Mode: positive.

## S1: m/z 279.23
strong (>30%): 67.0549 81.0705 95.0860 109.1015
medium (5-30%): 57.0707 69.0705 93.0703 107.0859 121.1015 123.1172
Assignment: By mass alone: 69.0705 C5H9+, 67.0549 C5H7+. Elutes at 444 s.

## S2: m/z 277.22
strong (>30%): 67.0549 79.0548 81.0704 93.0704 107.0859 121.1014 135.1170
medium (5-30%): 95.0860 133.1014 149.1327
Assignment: By mass alone: 67.0549 C5H7+. Elutes at 445 s.

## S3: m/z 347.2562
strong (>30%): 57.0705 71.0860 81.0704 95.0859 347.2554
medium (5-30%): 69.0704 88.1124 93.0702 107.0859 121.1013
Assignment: By mass alone: 121.1013 C9H13+, 107.0859 C8H11+, 95.0859 C7H11+, 93.0702 C7H9+, 88.1124 C5H14N+, 81.0704 C6H9+, 71.0860 C5H11+, 69.0704 C5H9+, 57.0705 C4H9+. Elutes at 445 s.

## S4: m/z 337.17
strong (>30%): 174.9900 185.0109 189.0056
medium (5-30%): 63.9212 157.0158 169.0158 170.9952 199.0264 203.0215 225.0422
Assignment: Likely nickel adduct ion: NiC15H35O2S+. Elutes at 445 s.

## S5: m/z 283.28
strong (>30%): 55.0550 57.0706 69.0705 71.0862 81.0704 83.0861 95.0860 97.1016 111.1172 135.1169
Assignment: By mass alone: 83.0861 C6H11+, 81.0704 C6H9+, 71.0862 C5H11+, 69.0705 C5H9+. Elutes at 446 s.

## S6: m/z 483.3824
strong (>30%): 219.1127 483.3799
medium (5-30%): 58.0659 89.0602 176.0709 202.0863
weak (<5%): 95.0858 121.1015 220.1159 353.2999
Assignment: By mass alone: 121.1015 C9H13+, 95.0858 C7H11+, 89.0602 C4H9O2+. Possible markers: 89.0602 (polyethylene glycol unit). Elutes at 446 s.

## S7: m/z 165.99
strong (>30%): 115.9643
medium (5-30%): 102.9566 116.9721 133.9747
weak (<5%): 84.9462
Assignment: Likely inorganic or metal-containing ion. Elutes at 448 s.

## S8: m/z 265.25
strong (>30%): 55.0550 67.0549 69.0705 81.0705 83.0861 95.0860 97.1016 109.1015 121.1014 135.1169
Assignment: Unknown. Elutes at 449 s.

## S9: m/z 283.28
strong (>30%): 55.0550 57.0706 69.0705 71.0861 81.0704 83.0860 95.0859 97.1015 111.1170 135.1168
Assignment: By mass alone: 83.0860 C6H11+, 81.0704 C6H9+, 71.0861 C5H11+, 69.0705 C5H9+. Elutes at 449 s.

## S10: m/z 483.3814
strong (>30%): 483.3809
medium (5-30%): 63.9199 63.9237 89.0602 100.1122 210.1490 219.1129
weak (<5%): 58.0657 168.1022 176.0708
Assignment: By mass alone: 100.1122 C6H14N+, 89.0602 C4H9O2+, 58.0657 C3H8N+. Possible markers: 89.0602 (polyethylene glycol unit). Elutes at 450 s.

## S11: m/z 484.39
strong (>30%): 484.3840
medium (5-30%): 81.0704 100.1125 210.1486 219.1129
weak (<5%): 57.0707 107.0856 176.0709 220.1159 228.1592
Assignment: By mass alone: 107.0856 C8H11+, 100.1125 C6H14N+, 81.0704 C6H9+. Elutes at 450 s.

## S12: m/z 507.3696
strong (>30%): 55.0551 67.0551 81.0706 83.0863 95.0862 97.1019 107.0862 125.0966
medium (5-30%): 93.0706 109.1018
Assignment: By mass alone: 125.0966 C8H13O+, 109.1018 C8H13+, 107.0862 C8H11+, 97.1019 C7H13+, 95.0862 C7H11+, 93.0706 C7H9+, 83.0863 C6H11+, 81.0706 C6H9+. Elutes at 451 s.

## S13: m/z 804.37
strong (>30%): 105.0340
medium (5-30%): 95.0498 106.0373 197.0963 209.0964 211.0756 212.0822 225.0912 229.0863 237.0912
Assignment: By mass alone: 95.0498 C6H7O+. Elutes at 453 s.

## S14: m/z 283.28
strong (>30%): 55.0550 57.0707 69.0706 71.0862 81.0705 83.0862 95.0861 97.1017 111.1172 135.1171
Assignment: By mass alone: 83.0862 C6H11+, 81.0705 C6H9+, 71.0862 C5H11+, 69.0706 C5H9+. Elutes at 453 s.

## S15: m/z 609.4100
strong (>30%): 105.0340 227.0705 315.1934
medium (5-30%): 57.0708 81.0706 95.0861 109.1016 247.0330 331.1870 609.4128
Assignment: By mass alone: 109.1016 C8H13+, 95.0861 C7H11+, 81.0706 C6H9+. Elutes at 453 s.

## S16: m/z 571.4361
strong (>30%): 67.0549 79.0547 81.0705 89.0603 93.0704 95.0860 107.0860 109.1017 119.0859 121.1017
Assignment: By mass alone: 121.1017 C9H13+, 119.0859 C9H11+, 109.1017 C8H13+, 107.0860 C8H11+, 95.0860 C7H11+, 93.0704 C7H9+, 89.0603 C4H9O2+, 81.0705 C6H9+, 79.0547 C6H7+, 67.0549 C5H7+. Possible markers: 89.0603 (polyethylene glycol unit). Elutes at 454 s.

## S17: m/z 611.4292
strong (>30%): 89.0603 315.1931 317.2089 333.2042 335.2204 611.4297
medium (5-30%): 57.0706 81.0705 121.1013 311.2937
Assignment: By mass alone: 121.1013 C9H13+, 89.0603 C4H9O2+, 81.0705 C6H9+. Possible markers: 89.0603 (polyethylene glycol unit). Elutes at 454 s.

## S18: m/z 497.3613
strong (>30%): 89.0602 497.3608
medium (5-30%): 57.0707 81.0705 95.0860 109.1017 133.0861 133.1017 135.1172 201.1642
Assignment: By mass alone: 135.1172 C10H15+, 133.1017 C10H13+, 133.0861 C6H13O3+, 109.1017 C8H13+, 95.0860 C7H11+, 89.0602 C4H9O2+, 81.0705 C6H9+. Possible markers: 133.0861 (polyethylene glycol unit), 89.0602 (polyethylene glycol unit). Elutes at 455 s.

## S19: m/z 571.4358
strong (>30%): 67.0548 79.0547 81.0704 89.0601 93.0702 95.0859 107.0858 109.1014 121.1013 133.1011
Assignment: By mass alone: 133.1011 C10H13+, 121.1013 C9H13+, 109.1014 C8H13+, 107.0858 C8H11+, 95.0859 C7H11+, 93.0702 C7H9+, 89.0601 C4H9O2+, 81.0704 C6H9+, 79.0547 C6H7+, 67.0548 C5H7+. Possible markers: 89.0601 (polyethylene glycol unit). Elutes at 457 s.

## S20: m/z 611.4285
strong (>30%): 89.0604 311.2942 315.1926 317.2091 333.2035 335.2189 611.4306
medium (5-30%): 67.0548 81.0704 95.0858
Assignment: By mass alone: 95.0858 C7H11+, 89.0604 C4H9O2+, 81.0704 C6H9+, 67.0548 C5H7+. Possible markers: 89.0604 (polyethylene glycol unit). Elutes at 458 s.

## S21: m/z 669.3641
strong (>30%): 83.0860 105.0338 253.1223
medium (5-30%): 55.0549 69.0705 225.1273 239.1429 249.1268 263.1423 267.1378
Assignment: By mass alone: 83.0860 C6H11+, 69.0705 C5H9+, 55.0549 C4H7+. Elutes at 459 s.

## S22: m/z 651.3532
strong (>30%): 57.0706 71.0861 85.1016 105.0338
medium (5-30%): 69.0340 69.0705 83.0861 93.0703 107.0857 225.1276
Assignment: By mass alone: 107.0857 C8H11+, 93.0703 C7H9+, 85.1016 C6H13+, 83.0861 C6H11+, 71.0861 C5H11+, 69.0705 C5H9+, 69.0340 C4H5O+, 57.0706 C4H9+. Elutes at 460 s.

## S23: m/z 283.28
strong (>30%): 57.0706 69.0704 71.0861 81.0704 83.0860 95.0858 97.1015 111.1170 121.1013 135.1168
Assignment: By mass alone: 83.0860 C6H11+, 81.0704 C6H9+, 71.0861 C5H11+, 69.0704 C5H9+, 57.0706 C4H9+. Elutes at 460 s.

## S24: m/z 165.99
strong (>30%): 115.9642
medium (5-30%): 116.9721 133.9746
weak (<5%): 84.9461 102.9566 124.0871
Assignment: Likely inorganic or metal-containing ion. Elutes at 460 s.

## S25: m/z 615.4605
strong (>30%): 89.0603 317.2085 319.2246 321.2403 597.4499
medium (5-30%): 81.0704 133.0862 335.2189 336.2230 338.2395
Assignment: By mass alone: 133.0862 C6H13O3+, 89.0603 C4H9O2+, 81.0704 C6H9+. Possible markers: 133.0862 (polyethylene glycol unit), 89.0603 (polyethylene glycol unit). Elutes at 466 s.

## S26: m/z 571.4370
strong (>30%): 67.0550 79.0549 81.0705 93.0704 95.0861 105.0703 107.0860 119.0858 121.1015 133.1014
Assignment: By mass alone: 133.1014 C10H13+, 121.1015 C9H13+, 119.0858 C9H11+, 107.0860 C8H11+, 105.0703 C8H9+, 95.0861 C7H11+, 93.0704 C7H9+, 81.0705 C6H9+, 79.0549 C6H7+. Elutes at 466 s.

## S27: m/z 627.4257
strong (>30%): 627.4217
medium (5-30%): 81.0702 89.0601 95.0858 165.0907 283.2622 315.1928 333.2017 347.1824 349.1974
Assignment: By mass alone: 95.0858 C7H11+, 89.0601 C4H9O2+, 81.0702 C6H9+. Possible markers: 89.0601 (polyethylene glycol unit). Elutes at 466 s.

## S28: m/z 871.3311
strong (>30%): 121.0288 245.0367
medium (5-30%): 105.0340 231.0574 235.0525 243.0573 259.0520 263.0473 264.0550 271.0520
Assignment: Unassigned. Elutes at 469 s.

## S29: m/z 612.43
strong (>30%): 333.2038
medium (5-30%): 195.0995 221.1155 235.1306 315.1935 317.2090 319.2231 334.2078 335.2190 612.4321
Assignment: No confident match or formula. Elutes at 469 s.

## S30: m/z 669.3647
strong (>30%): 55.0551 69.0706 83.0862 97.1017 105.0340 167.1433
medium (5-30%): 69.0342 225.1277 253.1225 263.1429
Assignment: By mass alone: 167.1433 C11H19O+, 97.1017 C7H13+, 83.0862 C6H11+, 69.0706 C5H9+. Elutes at 470 s.

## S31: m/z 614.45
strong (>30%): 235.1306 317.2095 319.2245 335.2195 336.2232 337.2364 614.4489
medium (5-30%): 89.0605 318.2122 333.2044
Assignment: By mass alone: 89.0605 C4H9O2+. Possible markers: 89.0605 (polyethylene glycol unit). Elutes at 470 s.

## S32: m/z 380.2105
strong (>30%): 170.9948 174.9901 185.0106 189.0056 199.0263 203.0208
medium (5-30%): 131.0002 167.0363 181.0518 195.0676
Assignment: Likely metal adduct ion. Elutes at 471 s.

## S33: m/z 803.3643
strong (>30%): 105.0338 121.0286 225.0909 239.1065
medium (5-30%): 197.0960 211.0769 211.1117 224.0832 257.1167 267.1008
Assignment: No annotation. Elutes at 471 s.

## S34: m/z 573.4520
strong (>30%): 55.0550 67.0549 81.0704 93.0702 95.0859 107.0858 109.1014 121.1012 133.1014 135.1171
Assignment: By mass alone: 135.1171 C10H15+, 133.1014 C10H13+, 121.1012 C9H13+, 109.1014 C8H13+, 107.0858 C8H11+, 95.0859 C7H11+, 93.0702 C7H9+, 81.0704 C6H9+, 67.0549 C5H7+. Elutes at 471 s.

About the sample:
Source: Euphorbiaceae
Instrument: Q-Exactive Plus
Preparation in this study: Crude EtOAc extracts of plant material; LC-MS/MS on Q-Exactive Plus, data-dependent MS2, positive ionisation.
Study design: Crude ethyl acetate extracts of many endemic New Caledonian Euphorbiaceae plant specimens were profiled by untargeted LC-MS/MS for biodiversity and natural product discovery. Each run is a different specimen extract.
Setting: New Caledonia
Material: plant crude extract
Extract: ethyl acetate
Method: Q-Exactive Plus, ddMS2, positive mode
Data set: New Caledonian Euphorbiaceae part2
